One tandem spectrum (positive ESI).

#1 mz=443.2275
86.097 (0.288) (C5H12N+); 97.076 (0.150) (C5H9N2+); 107.049 (0.166) (C7H7O+); 114.102 (0.514) (C5H12N3+); 131.127 (0.262); 156.077 (0.199) (C6H10N3O2+); 169.133 (0.162) (C9H17N2O+); 173.126 (0.154); 185.165 (0.153) (C10H21N2O+); 187.145 (0.152) (C9H19N2O2+); 199.181 (0.234) (C11H23N2O+); 215.137 (0.158); 216.139 (0.118) (C14H18NO+); 225.091 (1.000) (C15H13O2+); 226.093 (0.159); 229.153 (0.264) (C11H21N2O3+); 260.126 (0.233); 267.102 (0.332) (C17H15O3+); 285.112 (0.301) (C17H17O4+); 296.094 (0.114); 426.196 (0.110); 443.228 (0.883) (C23H31N4O5+ precursor)
Annotation: Tentative composition C23H31N4O5+. A better scan would help confirm this. Observed at 205 s.

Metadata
Species: Mus musculus
Mass spectrometer: maXis
Study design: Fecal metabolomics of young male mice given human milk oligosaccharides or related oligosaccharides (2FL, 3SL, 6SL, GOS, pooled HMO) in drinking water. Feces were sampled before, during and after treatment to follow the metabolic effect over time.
Sample metadata: method: C18 reverse phase, positive ESI LC-MS/MS; time: day after treatment: d17; treatment: drinking water only (control); treatment stage: Post-treatment; material: feces
Accession: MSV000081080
